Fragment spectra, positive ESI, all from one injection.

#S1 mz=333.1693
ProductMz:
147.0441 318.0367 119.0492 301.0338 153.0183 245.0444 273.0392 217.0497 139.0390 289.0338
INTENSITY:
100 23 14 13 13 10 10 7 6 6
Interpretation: Likely formula C19H24O5 ([M+H]+, ion C19H25O5+). tR 9.0 min.
Peaks: 217.0497 C12H9O4+ (C7H16O lost) | 153.0183 C7H5O4+ (C12H20O lost) | 147.0441 C9H7O2+ (C10H18O3 lost) | 139.0390 C7H7O3+ (C12H18O2 lost) | 119.0492 C8H7O+

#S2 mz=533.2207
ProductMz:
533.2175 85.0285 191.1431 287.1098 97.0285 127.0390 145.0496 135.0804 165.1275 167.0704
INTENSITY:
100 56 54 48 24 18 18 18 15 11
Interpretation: Ion formula probably C22H38NaO13+. This ion alone may not settle the call. tR 9.1 min.
Peaks: 533.2175 precursor | 287.1098 C11H20NaO7+ | 191.1431 C13H19O+ | 167.0704 C9H11O3+ | 165.1275 C11H17O+ | 145.0496 C6H9O4+ | 135.0804 C9H11O+ | 127.0390 C6H7O3+ | 97.0285 C5H5O2+ | 85.0285 C4H5O2+

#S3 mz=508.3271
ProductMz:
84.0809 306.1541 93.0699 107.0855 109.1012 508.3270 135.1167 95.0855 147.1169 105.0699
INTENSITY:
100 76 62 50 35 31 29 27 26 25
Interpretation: Ion formula probably C28H46NO7+. tR 9.3 min.
Peaks: 508.3270 precursor | 306.1541 C13H24NO7+ | 147.1169 C11H15+ | 135.1167 C10H15+ | 109.1012 C8H13+ | 107.0855 C8H11+ | 105.0699 C8H9+ | 95.0855 C7H11+ | 93.0699 C7H9+ | 84.0809 C5H10N+

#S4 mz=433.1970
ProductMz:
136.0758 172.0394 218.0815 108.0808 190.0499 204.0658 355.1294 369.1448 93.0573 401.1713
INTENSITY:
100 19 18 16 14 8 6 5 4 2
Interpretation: Ion formula probably C22H29N2O7+. tR 9.5 min.
Peaks: 369.1448 C20H21N2O5+ (C2H8O2 lost) | 355.1294 C19H19N2O5+ (C3H10O2 lost) | 218.0815 C12H12NO3+ | 204.0658 C11H10NO3+ | 190.0499 C10H8NO3+ | 172.0394 C10H6NO2+ | 136.0758 C8H10NO+ | 108.0808 C7H10N+

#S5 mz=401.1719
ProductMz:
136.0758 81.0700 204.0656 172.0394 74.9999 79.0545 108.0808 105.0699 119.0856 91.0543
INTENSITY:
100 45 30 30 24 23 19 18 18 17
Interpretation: Low-mass fragments fit 136.0758 C8H10NO+, 119.0856 C9H11+, 108.0808 C7H10N+, 105.0699 C8H9+, 91.0543 C7H7+, 81.0700 C6H9+, 79.0545 C6H7+. Often a marker: 136.0758 (tyrosine immonium), 91.0543 (benzyl or tropylium); isomers are possible. No formula scored well. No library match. tR 9.5 min.

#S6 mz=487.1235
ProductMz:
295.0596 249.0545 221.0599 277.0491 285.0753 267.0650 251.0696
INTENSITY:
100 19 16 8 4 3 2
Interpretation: Likely formula C24H22O11 ([M+H]+, ion C24H23O11+). tR 9.6 min.
Peaks: 295.0596 C17H11O5+ (C7H12O6 lost) | 285.0753 C16H13O5+ | 277.0491 C17H9O4+ | 249.0545 C16H9O3+ | 221.0599 C15H9O2+

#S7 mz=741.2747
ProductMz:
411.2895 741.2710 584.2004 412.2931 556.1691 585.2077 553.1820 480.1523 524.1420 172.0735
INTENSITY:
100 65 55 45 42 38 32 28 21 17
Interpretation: No formula scored well. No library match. tR 9.7 min.

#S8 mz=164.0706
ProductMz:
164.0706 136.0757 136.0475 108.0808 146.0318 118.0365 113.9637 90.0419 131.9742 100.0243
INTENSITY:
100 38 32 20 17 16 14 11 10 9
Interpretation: Ion formula probably C9H10NO2+. tR 9.8 min.

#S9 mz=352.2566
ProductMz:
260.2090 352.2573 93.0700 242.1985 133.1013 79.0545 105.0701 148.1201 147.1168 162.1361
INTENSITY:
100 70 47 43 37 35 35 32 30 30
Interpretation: Low-mass fragments fit 147.1168 C11H15+, 133.1013 C10H13+, 105.0701 C8H9+, 93.0700 C7H9+, 79.0545 C6H7+. No formula scored well. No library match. tR 10.0 min.

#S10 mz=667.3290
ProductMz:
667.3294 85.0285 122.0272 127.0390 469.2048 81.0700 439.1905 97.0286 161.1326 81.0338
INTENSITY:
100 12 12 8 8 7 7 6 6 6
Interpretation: Low-mass fragments fit 161.1326 C12H17+, 127.0390 C6H7O3+, 97.0286 C5H5O2+, 85.0285 C4H5O2+, 81.0700 C6H9+, 81.0338 C5H5O+. No formula scored well. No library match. tR 10.0 min.

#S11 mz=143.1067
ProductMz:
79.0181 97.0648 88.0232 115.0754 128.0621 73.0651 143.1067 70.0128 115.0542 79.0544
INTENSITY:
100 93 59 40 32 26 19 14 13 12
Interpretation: The ion is C8H15O2+. A better scan would help confirm this. tR 10.2 min.

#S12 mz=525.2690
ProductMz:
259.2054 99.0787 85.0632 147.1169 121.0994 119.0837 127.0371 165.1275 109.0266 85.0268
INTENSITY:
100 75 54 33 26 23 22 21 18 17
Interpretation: Low-mass fragments fit 165.1275 C11H17O+, 147.1169 C11H15+. No formula scored well. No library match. tR 10.3 min.

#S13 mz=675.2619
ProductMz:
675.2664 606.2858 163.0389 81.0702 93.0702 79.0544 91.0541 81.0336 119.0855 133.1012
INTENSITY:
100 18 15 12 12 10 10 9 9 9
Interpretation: Low-mass fragments fit 133.1012 C10H13+, 119.0855 C9H11+, 93.0702 C7H9+, 91.0541 C7H7+, 81.0702 C6H9+, 81.0336 C5H5O+, 79.0544 C6H7+. Often a marker: 91.0541 (benzyl or tropylium); isomers are possible. No formula scored well. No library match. tR 10.7 min.

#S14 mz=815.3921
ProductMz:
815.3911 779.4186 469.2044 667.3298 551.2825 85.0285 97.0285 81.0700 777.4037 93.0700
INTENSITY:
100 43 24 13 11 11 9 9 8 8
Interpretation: Low-mass fragments fit 97.0285 C5H5O2+, 93.0700 C7H9+, 85.0285 C4H5O2+, 81.0700 C6H9+. No formula scored well. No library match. tR 10.8 min.

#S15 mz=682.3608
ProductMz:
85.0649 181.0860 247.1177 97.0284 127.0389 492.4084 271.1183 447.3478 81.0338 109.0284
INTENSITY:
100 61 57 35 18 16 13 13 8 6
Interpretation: Low-mass fragments fit 127.0389 C6H7O3+, 109.0284 C6H5O2+, 97.0284 C5H5O2+, 85.0649 C5H9O+, 81.0338 C5H5O+. No formula scored well. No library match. tR 11.0 min.

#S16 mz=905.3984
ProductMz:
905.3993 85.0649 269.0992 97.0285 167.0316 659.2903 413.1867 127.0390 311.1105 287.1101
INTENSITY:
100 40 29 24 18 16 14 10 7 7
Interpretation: Low-mass fragments fit 127.0390 C6H7O3+, 97.0285 C5H5O2+, 85.0649 C5H9O+. No formula scored well. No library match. tR 11.0 min.

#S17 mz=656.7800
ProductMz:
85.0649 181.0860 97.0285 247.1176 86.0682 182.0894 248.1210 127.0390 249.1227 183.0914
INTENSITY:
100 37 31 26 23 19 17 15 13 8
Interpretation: Low-mass fragments fit 127.0390 C6H7O3+, 97.0285 C5H5O2+, 85.0649 C5H9O+. No formula scored well. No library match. tR 11.0 min.

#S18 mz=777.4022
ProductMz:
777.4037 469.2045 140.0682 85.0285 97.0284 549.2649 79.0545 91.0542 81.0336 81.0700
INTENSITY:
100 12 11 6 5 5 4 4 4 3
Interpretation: Low-mass fragments fit 97.0284 C5H5O2+, 91.0542 C7H7+, 85.0285 C4H5O2+, 81.0700 C6H9+, 81.0336 C5H5O+, 79.0545 C6H7+. Often a marker: 91.0542 (benzyl or tropylium); isomers are possible. No formula scored well. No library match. tR 11.1 min.

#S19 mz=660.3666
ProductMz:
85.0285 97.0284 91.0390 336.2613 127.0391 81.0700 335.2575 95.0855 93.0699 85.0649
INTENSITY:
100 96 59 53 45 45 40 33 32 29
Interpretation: Mass differences fit C12H20O10 to 336.2613. Low-mass fragments fit 127.0391 C6H7O3+, 97.0284 C5H5O2+, 95.0855 C7H11+, 93.0699 C7H9+, 91.0390 C3H7O3+, 85.0649 C5H9O+, 85.0285 C4H5O2+, 81.0700 C6H9+. No formula scored well. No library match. tR 11.1 min.

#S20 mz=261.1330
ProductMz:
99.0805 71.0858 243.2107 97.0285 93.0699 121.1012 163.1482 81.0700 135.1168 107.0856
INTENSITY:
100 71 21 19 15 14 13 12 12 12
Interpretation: Ion formula probably C12H21O6+. tR 11.3 min.
Peaks: 135.1168 C10H15+ (C2H6O6 lost) | 121.1012 C9H13+ (C3H8O6 lost) | 107.0856 C8H11+ (C4H10O6 lost) | 99.0805 C6H11O+ (C6H10O5 lost) | 97.0285 C5H5O2+ (C7H16O4 lost) | 93.0699 C7H9+ (C5H12O6 lost) | 81.0700 C6H9+ (C6H12O6 lost) | 71.0858 C5H11+ (C7H10O6 lost)

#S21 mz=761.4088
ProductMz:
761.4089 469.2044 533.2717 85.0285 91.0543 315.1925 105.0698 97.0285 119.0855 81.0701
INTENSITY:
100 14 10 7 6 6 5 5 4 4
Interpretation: Ion formula probably C39H62NaO13+. tR 11.4 min.
Peaks: 761.4089 precursor | 533.2717 C27H42NaO9+ | 469.2044 C21H34NaO10+ | 315.1925 C18H28NaO3+ | 119.0855 C9H11+ | 105.0698 C8H9+ | 97.0285 C5H5O2+ | 91.0543 C7H7+ | 85.0285 C4H5O2+ | 81.0701 C6H9+

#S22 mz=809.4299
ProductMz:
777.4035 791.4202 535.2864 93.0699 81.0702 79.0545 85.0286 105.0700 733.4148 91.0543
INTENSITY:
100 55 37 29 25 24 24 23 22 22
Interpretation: Mass differences fit H2O to 791.4202, CH4O to 777.4035. Low-mass fragments fit 105.0700 C8H9+, 93.0699 C7H9+, 91.0543 C7H7+, 85.0286 C4H5O2+, 81.0702 C6H9+, 79.0545 C6H7+. Often a marker: 91.0543 (benzyl or tropylium); isomers are possible. No formula scored well. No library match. tR 11.6 min.

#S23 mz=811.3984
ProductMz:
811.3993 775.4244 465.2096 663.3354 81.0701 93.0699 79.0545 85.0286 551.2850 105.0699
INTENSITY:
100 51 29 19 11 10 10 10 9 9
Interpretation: Mass differences fit HCl to 775.4244. Low-mass fragments fit 105.0699 C8H9+, 93.0699 C7H9+, 85.0286 C4H5O2+, 81.0701 C6H9+, 79.0545 C6H7+. No formula scored well. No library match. tR 11.8 min.

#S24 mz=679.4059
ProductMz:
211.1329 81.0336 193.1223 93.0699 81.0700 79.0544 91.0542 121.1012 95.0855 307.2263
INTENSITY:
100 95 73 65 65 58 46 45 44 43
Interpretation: Ion formula probably C37H59O11+. tR 12.1 min.
Peaks: 307.2263 C19H31O3+ | 211.1329 C12H19O3+ | 193.1223 C12H17O2+ | 121.1012 C9H13+ | 95.0855 C7H11+ | 93.0699 C7H9+ | 91.0542 C7H7+ | 81.0700 C6H9+ | 81.0336 C5H5O+ | 79.0544 C6H7+

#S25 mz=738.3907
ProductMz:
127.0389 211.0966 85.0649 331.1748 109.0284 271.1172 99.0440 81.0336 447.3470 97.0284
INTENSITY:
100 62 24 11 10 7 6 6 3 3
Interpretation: Ion formula probably C34H60NO16+. tR 12.1 min.
Peaks: 331.1748 C16H27O7+ | 271.1172 C13H19O6+ | 211.0966 C11H15O4+ | 127.0389 C6H7O3+ | 109.0284 C6H5O2+ | 99.0440 C5H7O2+ | 85.0649 C5H9O+ | 81.0336 C5H5O+

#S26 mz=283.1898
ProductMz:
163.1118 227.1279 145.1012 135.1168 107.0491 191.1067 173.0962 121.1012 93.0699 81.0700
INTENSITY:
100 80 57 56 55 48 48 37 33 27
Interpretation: Likely formula C16H26O4 ([M+H]+, ion C16H27O4+). A better scan would help confirm this. tR 12.3 min.
Peaks: 227.1279 C12H19O4+ (C4H8 lost) | 163.1118 C11H15O+ (C5H12O3 lost) | 145.1012 C11H13+ (C5H14O4 lost) | 135.1168 C10H15+ (C6H12O4 lost) | 121.1012 C9H13+ (C7H14O4 lost) | 107.0491 C7H7O+ (C9H20O3 lost) | 93.0699 C7H9+ (C9H18O4 lost) | 81.0700 C6H9+

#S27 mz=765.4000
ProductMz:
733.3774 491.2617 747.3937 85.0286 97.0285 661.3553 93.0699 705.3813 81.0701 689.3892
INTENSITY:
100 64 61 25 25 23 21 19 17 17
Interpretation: Mass differences fit C2H4O2 to 705.3813. Low-mass fragments fit 97.0285 C5H5O2+, 93.0699 C7H9+, 85.0286 C4H5O2+, 81.0701 C6H9+. No formula scored well. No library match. tR 12.3 min.

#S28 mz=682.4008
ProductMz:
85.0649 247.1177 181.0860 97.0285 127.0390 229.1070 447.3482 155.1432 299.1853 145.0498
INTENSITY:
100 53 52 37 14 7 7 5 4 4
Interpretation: Tentative formulas, best first: C32H60NO14+ (score 0.73, explains 94%). Top candidate: [M+NH4]+ of C32H56O14. If C32H60NO14+: fragment formulas: 247.1177 C11H19O6+, 229.1070 C11H17O5+, 181.0860 C10H13O3+, 155.1432 C10H19O+, 127.0390 C6H7O3+, 97.0285 C5H5O2+, 85.0649 C5H9O+. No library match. tR 12.6 min.

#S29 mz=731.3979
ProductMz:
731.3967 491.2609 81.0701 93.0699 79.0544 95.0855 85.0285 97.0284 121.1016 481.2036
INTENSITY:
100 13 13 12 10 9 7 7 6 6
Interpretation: Ion formula probably C38H60NaO12+. tR 12.7 min.
Peaks: 731.3967 precursor | 491.2609 C25H40NaO8+ | 481.2036 C22H34NaO10+ | 121.1016 C9H13+ | 97.0284 C5H5O2+ | 95.0855 C7H11+ | 93.0699 C7H9+ | 85.0285 C4H5O2+ | 81.0701 C6H9+ | 79.0544 C6H7+
Chance of each structure for C38H60O12 [M+Na]+: enfumafungin, CC(=O)OC1CC23C4=CCC5(C)C(C(=O)O)C(C)(C(C)C(C)C)CCC5(C)C4CCC2C(C)(COC3O)C1OC1OC(CO)C(O)C(O)C1O: 32% | not listed: 68%

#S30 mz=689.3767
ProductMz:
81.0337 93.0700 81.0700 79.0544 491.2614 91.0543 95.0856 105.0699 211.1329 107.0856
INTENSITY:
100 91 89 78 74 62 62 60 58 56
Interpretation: Low-mass fragments fit 107.0856 C8H11+, 105.0699 C8H9+, 95.0856 C7H11+, 93.0700 C7H9+, 91.0543 C7H7+, 81.0700 C6H9+, 81.0337 C5H5O+, 79.0544 C6H7+. Often a marker: 91.0543 (benzyl or tropylium); isomers are possible. No formula scored well. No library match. tR 12.9 min.

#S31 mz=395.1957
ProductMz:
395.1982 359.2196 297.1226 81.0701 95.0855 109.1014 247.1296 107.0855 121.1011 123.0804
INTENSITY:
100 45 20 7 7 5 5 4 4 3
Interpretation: Likely formula C20H33ClO4 ([M+Na]+, ion C20H33ClNaO4+). tR 12.9 min.
Peaks: 395.1982 precursor | 359.2196 C20H32NaO4+ (HCl lost) | 297.1226 C14H23ClNaO3+ (C6H10O lost) | 247.1296 C13H20NaO3+ (C7H13ClO lost) | 123.0804 C8H11O+ | 121.1011 C9H13+ | 109.1014 C8H13+ | 107.0855 C8H11+ | 95.0855 C7H11+ | 81.0701 C6H9+

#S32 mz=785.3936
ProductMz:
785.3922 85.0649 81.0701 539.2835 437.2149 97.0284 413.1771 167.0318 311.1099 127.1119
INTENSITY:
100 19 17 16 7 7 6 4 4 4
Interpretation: Low-mass fragments fit 127.1119 C8H15O+, 97.0284 C5H5O2+, 85.0649 C5H9O+, 81.0701 C6H9+. No formula scored well. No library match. tR 12.9 min.

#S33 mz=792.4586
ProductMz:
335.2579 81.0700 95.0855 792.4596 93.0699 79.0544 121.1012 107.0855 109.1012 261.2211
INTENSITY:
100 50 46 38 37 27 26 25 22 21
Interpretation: Low-mass fragments fit 121.1012 C9H13+, 109.1012 C8H13+, 107.0855 C8H11+, 95.0855 C7H11+, 93.0699 C7H9+, 81.0700 C6H9+, 79.0544 C6H7+. No formula scored well. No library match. tR 13.3 min.

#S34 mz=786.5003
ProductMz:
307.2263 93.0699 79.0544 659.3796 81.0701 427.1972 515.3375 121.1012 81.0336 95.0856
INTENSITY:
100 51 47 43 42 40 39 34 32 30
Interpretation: Ion formula probably C41H72NO13+. tR 13.3 min.
Peaks: 427.1972 C21H31O9+ | 307.2263 C19H31O3+ | 121.1012 C9H13+ | 95.0856 C7H11+ | 93.0699 C7H9+ | 81.0701 C6H9+ | 81.0336 C5H5O+ | 79.0544 C6H7+

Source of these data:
Organism: Solanum lycopersicum
Instrument: Q Exactive
Preparation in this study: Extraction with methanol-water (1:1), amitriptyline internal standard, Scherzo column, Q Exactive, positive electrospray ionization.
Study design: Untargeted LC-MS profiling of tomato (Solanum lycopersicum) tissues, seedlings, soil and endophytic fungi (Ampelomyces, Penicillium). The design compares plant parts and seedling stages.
Extract: methanol-water (1:1)
Method: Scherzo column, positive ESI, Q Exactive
Time: 2 days post planting
Material: Seedling
Title: Tomato Endophyte Positive Mode
Accession: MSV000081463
